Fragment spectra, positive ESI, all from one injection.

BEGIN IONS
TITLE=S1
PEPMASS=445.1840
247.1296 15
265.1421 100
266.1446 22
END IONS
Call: Tentative composition C22H30NaO8+. This scan alone may not settle the call. Estimated probability 0.62. Eluted at 149 s.

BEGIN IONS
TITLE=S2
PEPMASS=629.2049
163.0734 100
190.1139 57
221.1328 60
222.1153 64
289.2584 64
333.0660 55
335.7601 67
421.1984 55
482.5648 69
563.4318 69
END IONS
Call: Tentative composition C26H38NaO16+. Another ion of the same compound would help confirm this. Eluted at 419 s.

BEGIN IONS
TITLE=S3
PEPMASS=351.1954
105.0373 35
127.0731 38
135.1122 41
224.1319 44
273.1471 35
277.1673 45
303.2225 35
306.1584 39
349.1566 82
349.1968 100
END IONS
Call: Tentative composition C21H28NaO3+. Another ion of the same compound would help confirm this. Eluted at 262 s.

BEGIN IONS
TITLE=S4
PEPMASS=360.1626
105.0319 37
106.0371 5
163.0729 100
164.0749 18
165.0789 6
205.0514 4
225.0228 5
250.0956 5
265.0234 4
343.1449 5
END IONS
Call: Likely formula C16H22O8 ([M+NH4]+, ion C16H26NO8+). This scan alone may not settle the call. Estimated probability 0.75. Eluted at 86 s.
Assigned peaks: m/z 105.0319 C7H5O+ | m/z 163.0729 C10H11O2+ (C6H15NO6 lost)

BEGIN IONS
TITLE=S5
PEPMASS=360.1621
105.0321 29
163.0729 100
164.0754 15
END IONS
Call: Tentative composition C16H26NO8+. This scan alone may not settle the call. Estimated probability 0.66. Eluted at 50 s.
Assigned peaks: m/z 105.0321 C7H5O+ | m/z 163.0729 C10H11O2+ (C6H15NO6 lost)

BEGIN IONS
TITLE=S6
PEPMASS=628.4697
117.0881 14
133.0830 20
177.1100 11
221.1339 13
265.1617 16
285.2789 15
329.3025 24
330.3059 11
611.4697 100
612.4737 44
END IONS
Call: Tentative composition C34H66N3O5S+. Estimated probability 0.50. Eluted at 438 s.
Chance of each structure for C34H65N3O5S [M+H]+: Squalamine, CC(C)C(CCC(C)C1CCC2C3C(O)CC4CC(NCCCNCCCCN)CCC4(C)C3CCC12C)OS(=O)(=O)O 0.35 | none of these 0.65
Assigned peaks: m/z 265.1617 C16H25OS+ | m/z 285.2789 C18H37O2+ | m/z 329.3025 C20H41O3+

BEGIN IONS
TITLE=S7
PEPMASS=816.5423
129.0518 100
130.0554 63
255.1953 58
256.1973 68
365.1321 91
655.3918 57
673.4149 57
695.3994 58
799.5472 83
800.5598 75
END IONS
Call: Tentative composition C43H78NO13+. This scan alone may not settle the call. Estimated probability 0.77. Eluted at 547 s.
Assigned peaks: m/z 255.1953 C15H27O3+ | m/z 673.4149 C35H61O12+ (C8H17NO lost)

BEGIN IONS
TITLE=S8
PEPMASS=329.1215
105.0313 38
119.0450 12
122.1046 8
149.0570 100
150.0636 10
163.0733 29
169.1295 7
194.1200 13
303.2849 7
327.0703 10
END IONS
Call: Tentative composition C16H17N4O4+. Estimated probability 0.54. Eluted at 341 s.
Assigned peaks: m/z 119.0450 C3H7N2O3+ | m/z 150.0636 C7H8N3O+ (C9H9NO3 lost)

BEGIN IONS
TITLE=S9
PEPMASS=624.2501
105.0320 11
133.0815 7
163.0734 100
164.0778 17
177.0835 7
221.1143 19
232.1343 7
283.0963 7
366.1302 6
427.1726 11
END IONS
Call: Tentative composition C26H42NO16+. This scan alone may not settle the call. Estimated probability 0.76. Eluted at 421 s.
Assigned peaks: m/z 105.0320 C7H5O+ | m/z 163.0734 C10H11O2+ | m/z 221.1143 C13H17O3+ | m/z 232.1343 C14H18NO2+ | m/z 283.0963 C17H15O4+ | m/z 427.1726 C24H27O7+ (C2H15NO9 lost)

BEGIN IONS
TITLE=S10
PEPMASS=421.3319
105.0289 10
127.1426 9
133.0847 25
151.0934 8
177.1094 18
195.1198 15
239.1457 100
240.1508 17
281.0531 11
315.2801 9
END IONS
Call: Tentative composition C26H45O4+. This scan alone may not settle the call. Much of the strong signal is not assigned to this ion. Eluted at 415 s.

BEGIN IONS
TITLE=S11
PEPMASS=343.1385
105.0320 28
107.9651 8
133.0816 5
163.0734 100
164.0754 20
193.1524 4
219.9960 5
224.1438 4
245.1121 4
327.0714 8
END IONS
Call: Tentative composition C16H23O8+. Another ion of the same compound would help confirm this. Estimated probability 0.66. Eluted at 573 s.
Assigned peaks: m/z 105.0320 C7H5O+ | m/z 163.0734 C10H11O2+ (C6H12O6 lost)

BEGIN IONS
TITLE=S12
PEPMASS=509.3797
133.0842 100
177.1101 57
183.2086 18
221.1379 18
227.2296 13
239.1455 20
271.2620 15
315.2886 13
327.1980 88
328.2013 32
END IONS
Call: Tentative composition C30H53O6+. This scan alone may not settle the call. Estimated probability 0.78. Eluted at 405 s.
Assigned peaks: m/z 183.2086 C13H27+ | m/z 239.1455 C10H23O6+ | m/z 271.2620 C17H35O2+ | m/z 315.2886 C19H39O3+ (C11H14O3 lost)

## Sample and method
Organism: Homo sapiens
Acquired on: maXis
Material: skin swab
Data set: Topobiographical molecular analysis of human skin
